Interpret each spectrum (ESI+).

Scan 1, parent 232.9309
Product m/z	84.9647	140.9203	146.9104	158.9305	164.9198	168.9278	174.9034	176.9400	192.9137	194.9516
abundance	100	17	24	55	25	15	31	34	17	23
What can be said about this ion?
Likely inorganic or metal-containing ion. Observed at 749 s.

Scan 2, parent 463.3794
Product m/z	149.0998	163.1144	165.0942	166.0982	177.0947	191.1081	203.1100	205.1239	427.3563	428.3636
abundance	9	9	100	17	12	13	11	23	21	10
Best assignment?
Best ion formula, uncertain: C29H51O4+. Another ion of the same compound would help confirm this. Much of the strong signal is not assigned to this ion. Observed at 501 s.

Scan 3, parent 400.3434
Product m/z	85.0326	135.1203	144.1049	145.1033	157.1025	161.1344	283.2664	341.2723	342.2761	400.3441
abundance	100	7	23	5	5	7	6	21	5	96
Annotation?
Ion formula C23H46NO4+; adduct and structure open. Much of the strong signal is not assigned to this ion. Observed at 415 s.

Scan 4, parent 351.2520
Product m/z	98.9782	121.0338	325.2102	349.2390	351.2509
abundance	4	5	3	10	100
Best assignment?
Best ion formula, uncertain: C19H36NaO4+. Another ion of the same compound would help confirm this. Observed at 395 s.

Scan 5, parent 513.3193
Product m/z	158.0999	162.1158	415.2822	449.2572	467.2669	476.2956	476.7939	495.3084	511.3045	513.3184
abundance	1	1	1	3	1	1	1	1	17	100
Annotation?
Candidate ion formulas, none certain: C26H45N2O8+, score 0.23. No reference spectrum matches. Observed at 366 s.

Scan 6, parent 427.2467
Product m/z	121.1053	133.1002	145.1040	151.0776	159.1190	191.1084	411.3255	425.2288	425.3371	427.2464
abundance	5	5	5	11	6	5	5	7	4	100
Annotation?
Best ion formula, uncertain: C24H36NaO5+. This scan alone may not settle the call. Observed at 396 s.

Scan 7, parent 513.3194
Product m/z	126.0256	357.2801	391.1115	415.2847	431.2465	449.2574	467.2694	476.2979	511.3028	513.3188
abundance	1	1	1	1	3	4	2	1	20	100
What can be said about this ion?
Candidate ion formulas, none certain: C26H45N2O8+, score 0.23. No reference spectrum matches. Observed at 368 s.

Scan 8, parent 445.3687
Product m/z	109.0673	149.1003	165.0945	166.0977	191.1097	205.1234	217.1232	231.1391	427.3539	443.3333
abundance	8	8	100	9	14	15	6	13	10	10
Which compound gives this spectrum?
Ion formula C29H49O3+; adduct and structure open. This scan alone may not settle the call. Much of the strong signal is not assigned to this ion. Observed at 500 s.

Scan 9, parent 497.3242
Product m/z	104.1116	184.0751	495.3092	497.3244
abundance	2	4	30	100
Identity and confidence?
Best ion formula, uncertain: C29H46NaO5+. This scan alone may not settle the call. Observed at 415 s.

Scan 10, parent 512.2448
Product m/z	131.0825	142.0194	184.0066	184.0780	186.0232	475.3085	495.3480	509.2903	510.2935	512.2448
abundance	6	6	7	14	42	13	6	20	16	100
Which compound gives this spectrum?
No formula scored well. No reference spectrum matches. Observed at 412 s.

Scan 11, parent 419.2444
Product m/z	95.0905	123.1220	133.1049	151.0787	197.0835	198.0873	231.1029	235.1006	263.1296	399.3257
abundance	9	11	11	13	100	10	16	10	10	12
assignment	-	-	-	-	C10H13O4+	-	C14H15O3+ (C10H20O3 lost)	-	C15H19O4+ (C9H16O2 lost)	-
What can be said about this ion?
Best ion formula, uncertain: C24H35O6+. This scan alone may not settle the call. Observed at 420 s.

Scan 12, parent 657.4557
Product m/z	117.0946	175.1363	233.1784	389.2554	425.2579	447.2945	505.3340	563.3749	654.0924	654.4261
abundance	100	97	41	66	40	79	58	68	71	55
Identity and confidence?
Best ion formula, uncertain: C34H66NaO10+. The call may need more than this one scan. Much of the strong signal is not assigned to this ion. Observed at 577 s.

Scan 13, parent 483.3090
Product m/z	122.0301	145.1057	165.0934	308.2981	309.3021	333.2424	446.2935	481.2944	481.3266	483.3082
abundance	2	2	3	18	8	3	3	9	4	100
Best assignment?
Ion formula C28H44NaO5+; adduct and structure open. Another ion of the same compound would help confirm this. Observed at 398 s.

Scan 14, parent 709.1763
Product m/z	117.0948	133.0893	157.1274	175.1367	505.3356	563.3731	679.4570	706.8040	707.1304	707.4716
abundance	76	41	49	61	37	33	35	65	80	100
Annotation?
No formula scored well. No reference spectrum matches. Observed at 595 s.

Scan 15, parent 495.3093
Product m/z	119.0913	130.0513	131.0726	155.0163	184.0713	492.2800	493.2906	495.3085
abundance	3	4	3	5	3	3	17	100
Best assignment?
Best ion formula, uncertain: C24H48O8P+. This scan alone may not settle the call. Observed at 442 s.

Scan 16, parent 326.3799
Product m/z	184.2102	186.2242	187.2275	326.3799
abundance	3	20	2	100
assignment	-	C12H28N+ (C10H20 lost)	-	precursor
Best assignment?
Tentatively Didecyl-dimethylammonium, CCCCCCCCCC[N+](C)(C)CCCCCCCCCC or a related isomer (C22H48N, [M]+). Likely class: Organonitrogen compounds. This scan alone may not settle the call. Observed at 443 s.
Structure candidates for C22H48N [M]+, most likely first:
- Didecyl-dimethylammonium, CCCCCCCCCC[N+](C)(C)CCCCCCCCCC 64%
- none of these 36%

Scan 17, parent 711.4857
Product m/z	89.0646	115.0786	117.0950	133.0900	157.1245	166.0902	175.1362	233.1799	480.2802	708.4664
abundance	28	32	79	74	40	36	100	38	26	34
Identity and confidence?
No formula scored well. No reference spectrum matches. Observed at 555 s.

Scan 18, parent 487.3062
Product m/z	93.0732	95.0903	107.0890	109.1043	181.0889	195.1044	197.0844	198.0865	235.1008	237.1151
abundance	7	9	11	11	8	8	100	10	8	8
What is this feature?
Best ion formula, uncertain: C29H43O6+. This scan alone may not settle the call. Much of the strong signal is not assigned to this ion. Observed at 479 s.

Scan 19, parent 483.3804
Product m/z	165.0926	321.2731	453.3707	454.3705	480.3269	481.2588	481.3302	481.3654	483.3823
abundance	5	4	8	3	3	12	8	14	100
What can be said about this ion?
Best ion formula, uncertain: C30H52NaO3+. This scan alone may not settle the call. Observed at 490 s.

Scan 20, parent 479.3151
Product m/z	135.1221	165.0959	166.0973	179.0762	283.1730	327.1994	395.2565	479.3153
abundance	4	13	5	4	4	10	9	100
assignment	-	-	-	-	C19H23O2+ (C10H21NaO2 lost)	C21H27O3+ (C8H17NaO lost)	C24H36NaO3+ (C5H8O lost)	precursor
Annotation?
Best ion formula, uncertain: C29H44NaO4+. This scan alone may not settle the call. Observed at 459 s.
Structure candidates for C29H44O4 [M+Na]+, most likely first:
- Callystatin A, CCC(C=CC1CC=CC(=O)O1)=CC(C)CC=CC(C)=CC(C)C(=O)C(C)C(O)C(C)CC 26%
- COc1cc(C)c(OC)c(CC=C(C)CCC=C(C)CCCC(C)C(=O)CC2OC2(C)C)c1 4%
- none of these 70%

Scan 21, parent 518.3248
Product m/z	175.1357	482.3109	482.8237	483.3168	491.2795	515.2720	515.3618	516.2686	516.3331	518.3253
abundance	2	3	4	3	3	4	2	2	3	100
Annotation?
Best ion formula, uncertain: C26H49NO7P+. This scan alone may not settle the call. Observed at 427 s.

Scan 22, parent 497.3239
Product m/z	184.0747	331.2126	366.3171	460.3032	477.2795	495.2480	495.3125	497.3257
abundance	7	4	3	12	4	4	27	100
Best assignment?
Best ion formula, uncertain: C29H46NaO5+. This scan alone may not settle the call. Observed at 425 s.

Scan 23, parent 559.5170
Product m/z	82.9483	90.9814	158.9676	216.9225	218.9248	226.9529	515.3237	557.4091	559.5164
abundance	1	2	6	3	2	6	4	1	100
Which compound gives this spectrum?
Likely inorganic or metal-containing ion. Observed at 690 s.

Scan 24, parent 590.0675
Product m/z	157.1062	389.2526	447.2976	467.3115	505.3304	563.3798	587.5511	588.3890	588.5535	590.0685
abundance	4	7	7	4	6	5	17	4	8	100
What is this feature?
Likely inorganic or metal-containing ion. This scan alone may not settle the call. Observed at 605 s.

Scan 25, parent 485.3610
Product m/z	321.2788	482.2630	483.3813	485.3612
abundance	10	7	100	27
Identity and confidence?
Ion formula C29H50NaO4+; adduct and structure open. Another ion of the same compound would help confirm this. Much of the strong signal is not assigned to this ion. Observed at 488 s.

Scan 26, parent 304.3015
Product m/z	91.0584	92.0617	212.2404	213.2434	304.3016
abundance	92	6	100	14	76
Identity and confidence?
Ion formula C21H38N+; adduct and structure open. This scan alone may not settle the call. Much of the strong signal is not assigned to this ion. Observed at 386 s.

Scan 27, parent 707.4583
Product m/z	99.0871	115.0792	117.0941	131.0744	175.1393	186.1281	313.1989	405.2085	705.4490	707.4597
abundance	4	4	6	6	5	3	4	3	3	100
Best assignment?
Best ion formula, uncertain: C34H68NaO13+. This scan alone may not settle the call. Observed at 493 s.

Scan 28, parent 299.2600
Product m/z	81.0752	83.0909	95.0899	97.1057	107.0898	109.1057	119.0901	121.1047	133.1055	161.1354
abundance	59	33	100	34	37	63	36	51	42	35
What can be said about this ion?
Ion formula C18H35O3+; adduct and structure open. This scan alone may not settle the call. Much of the strong signal is not assigned to this ion. Observed at 409 s.

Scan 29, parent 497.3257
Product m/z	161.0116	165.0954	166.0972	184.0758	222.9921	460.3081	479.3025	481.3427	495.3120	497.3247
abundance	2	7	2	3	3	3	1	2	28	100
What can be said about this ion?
Best ion formula, uncertain: C29H46NaO5+. This scan alone may not settle the call. Observed at 422 s.

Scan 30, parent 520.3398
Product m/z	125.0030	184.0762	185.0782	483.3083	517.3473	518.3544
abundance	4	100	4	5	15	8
assignment	-	C12H10NO+	-	-	-	-
What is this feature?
C26H51NO7P+; most likely C26H50NO7P as [M+H]+. No structure assigned. Likely class: Glycerophospholipids. Observed at 383 s.

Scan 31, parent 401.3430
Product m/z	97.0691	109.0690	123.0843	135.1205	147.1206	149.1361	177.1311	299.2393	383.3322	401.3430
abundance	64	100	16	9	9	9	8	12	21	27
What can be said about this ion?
C27H45O2+; most likely C27H44O2 as [M+H]+. No structure assigned. Much of the strong signal is not assigned to this ion. Observed at 494 s.

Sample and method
Species: Mus musculus
Instrument: impact
Method: LC-MS C18 positive ESI, maXis Impact
Treatment: Trypanosoma cruzi infection (CL+Luc)
Infection phase: pre
Time: day 0 post-infection
Extract: 50% methanol
Latitude and longitude as deposited: 32.84 N, 117.26 W
Health: Chagas disease (infected)
Material: feces
Accession: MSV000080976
